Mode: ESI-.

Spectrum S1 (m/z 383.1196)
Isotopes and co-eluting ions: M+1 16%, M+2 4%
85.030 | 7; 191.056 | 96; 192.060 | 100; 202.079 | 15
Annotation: The ion is C14H23O12-. Elutes at 122 s. Energy setting: 40.

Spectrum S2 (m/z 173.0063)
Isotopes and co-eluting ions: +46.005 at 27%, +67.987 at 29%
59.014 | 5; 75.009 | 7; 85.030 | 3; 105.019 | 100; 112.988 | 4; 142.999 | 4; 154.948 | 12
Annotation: Probably not a sample metabolite as such: salt cluster ion, C4H6O6Na-. Elutes at 117 s. Energy setting: 40.

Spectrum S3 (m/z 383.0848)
85.029 | 5 C4H5O2-; 191.056 | 100 C7H11O6- (C6H8O7 lost)
Annotation: Ion formula probably C13H19O13-. The spectrum may be mixed. Elutes at 127 s. Energy setting: 40.

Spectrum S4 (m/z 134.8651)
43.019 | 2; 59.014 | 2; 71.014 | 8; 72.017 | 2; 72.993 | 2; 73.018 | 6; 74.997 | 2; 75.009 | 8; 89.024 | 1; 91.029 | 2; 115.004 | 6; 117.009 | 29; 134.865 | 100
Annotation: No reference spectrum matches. Formula: undetermined. The spectrum may be mixed. Elutes at 128 s. Energy setting: 40.

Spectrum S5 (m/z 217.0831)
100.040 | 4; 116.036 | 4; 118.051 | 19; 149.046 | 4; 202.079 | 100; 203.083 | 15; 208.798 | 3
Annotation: Ion formula probably C8H13N2O5-. This ion alone may not settle the call. Some main peaks are unassigned, so the spectrum may be mixed. Elutes at 123 s. Energy setting: 40.

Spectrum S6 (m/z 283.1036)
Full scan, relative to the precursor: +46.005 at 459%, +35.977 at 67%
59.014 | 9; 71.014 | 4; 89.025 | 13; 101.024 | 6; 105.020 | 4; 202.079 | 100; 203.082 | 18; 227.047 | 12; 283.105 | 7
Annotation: Ion formula probably C10H19O9-. This ion alone may not settle the call. Some main peaks are unassigned, so the spectrum may be mixed. Elutes at 118 s. Energy setting: 40.

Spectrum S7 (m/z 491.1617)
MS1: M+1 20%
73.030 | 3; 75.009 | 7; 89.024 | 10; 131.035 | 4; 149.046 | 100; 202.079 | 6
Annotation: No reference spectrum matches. Ranked ion formulas (unconfirmed): C30H23N2O5- (score 0.16, explains 96%). Elutes at 125 s. Energy setting: 40.

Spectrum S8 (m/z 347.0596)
71.014 | 8 C3H3O2-; 115.004 | 36 C4H3O4-; 133.014 | 100 C4H5O5-; 191.056 | 28 C7H11O6- (C4H5NaO5 lost); 202.079 | 37; 203.082 | 6; 347.060 | 30 precursor
Annotation: C11H16NaO11-; most likely C11H18O11 as [M+Na-2H]-. No structure assigned. This ion alone may not settle the call. Elutes at 123 s. Energy setting: 40.

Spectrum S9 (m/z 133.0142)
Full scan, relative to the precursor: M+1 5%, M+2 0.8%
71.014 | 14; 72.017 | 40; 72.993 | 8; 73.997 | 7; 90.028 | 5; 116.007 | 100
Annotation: The ion is C4H5O5-. Some main peaks are unassigned, so the spectrum may be mixed. Elutes at 127 s. Energy setting: 40.

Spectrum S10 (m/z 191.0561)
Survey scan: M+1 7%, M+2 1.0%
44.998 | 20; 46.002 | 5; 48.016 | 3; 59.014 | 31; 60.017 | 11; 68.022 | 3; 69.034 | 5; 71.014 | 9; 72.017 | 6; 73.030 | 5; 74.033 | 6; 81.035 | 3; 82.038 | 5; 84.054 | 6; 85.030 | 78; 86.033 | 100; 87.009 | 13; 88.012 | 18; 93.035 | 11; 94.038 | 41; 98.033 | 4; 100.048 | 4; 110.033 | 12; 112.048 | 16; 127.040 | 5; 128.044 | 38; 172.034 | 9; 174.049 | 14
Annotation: The ion is C7H11O6-. Some main peaks are unassigned, so the spectrum may be mixed. Elutes at 122 s. Energy setting: 40.

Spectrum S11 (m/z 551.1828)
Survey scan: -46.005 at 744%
85.030 | 7 C4H5O2-; 87.009 | 5 C3H3O3-; 129.019 | 7 C5H5O4-; 167.951 | 3; 168.953 | 4; 191.021 | 3; 202.054 | 3; 202.079 | 100; 203.082 | 16; 209.067 | 50 C7H13O7-; 512.290 | 3
Annotation: Ion formula probably C19H35O18-. This ion alone may not settle the call. Elutes at 126 s. Energy setting: 40.

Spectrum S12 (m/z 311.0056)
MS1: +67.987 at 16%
79.957 | 8; 80.965 | 4 HO3S-; 133.014 | 3; 202.079 | 40; 203.083 | 6; 243.018 | 100 C6H11O8S- (CHNaO2 lost)
Annotation: Ion formula probably C7H12NaO10S-. This ion alone may not settle the call. Elutes at 121 s. Energy setting: 40.

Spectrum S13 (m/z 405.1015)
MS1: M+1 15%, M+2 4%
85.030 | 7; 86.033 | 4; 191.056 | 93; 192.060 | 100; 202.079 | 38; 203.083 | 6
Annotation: The ion is C14H22NaO12-. This ion alone may not settle the call. Elutes at 123 s. Energy setting: 40.

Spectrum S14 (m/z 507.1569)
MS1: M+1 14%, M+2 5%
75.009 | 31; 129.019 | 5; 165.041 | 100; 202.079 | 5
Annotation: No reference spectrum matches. Ranked ion formulas (unconfirmed): C22H29N4O6P2- (score 0.16, explains 96%). Elutes at 125 s. Energy setting: 40.

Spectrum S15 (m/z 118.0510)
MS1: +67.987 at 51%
72.009 | 6 C2H2NO2- (C2H6O lost); 74.025 | 100 C2H4NO2- glycinate; 118.051 | 55 precursor
Annotation: Likely threonine, CC(O)C(N)C(=O)O (C4H9NO3, [M-H]-). Elutes at 122 s. Energy setting: 40.
Candidates for C4H9NO3 [M-H]-, with the chance of each: threonine, CC(O)C(N)C(=O)O 0.80 | 1-amino-1,3-dihydroxybutan-2-one, CC(O)C(=O)C(N)O 0.04 | other 0.16

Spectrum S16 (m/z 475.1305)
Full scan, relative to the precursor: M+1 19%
71.014 | 11 C3H3O2-; 72.017 | 3; 72.993 | 3; 115.004 | 32 C4H3O4-; 116.007 | 11; 133.014 | 100 C4H5O5-; 133.049 | 4; 134.018 | 36; 202.079 | 14
Annotation: Ion formula probably C16H27O16-. Elutes at 125 s. Energy setting: 40.

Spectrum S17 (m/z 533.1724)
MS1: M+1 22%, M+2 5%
85.030 | 6 C4H5O2-; 191.056 | 100 C7H11O6-; 192.060 | 56
Annotation: Ion formula probably C19H33O17-. Elutes at 124 s. Energy setting: 40.

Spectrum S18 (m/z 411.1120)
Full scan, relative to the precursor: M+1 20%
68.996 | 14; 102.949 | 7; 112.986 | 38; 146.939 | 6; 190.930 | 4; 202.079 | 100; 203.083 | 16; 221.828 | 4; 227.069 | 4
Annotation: Ion formula probably C13H24NaO13-. This ion alone may not settle the call. Some main peaks are unassigned, so the spectrum may be mixed. Elutes at 118 s. Energy setting: 40.

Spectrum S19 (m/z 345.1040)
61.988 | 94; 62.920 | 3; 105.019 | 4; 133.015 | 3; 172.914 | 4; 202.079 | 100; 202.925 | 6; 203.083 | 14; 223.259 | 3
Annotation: The ion is C11H21O12-. This ion alone may not settle the call. Some main peaks are unassigned, so the spectrum may be mixed. Elutes at 121 s. Energy setting: 40.

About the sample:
Instrument: Thermo Orbitrap Exploris 240
Study design: Gastrolobium bilobum plants were studied to find the biosynthetic pathway leading to fluoroacetate. Plants were grown with or without sodium fluoride or fed 13C-labelled precursors, and different tissues were extracted and analysed by untargeted HILIC LC-MS.
Run type: pooled QC
Run details: treatment factor: No Treatment; chromatography: HILIC; Acquity BEH (50 mm length × 2.1 mm i.d. 1.7 µm particle size); tissue factor: Pooled Sample
Project: Untargeted analysis of Gastrolobium bilobum
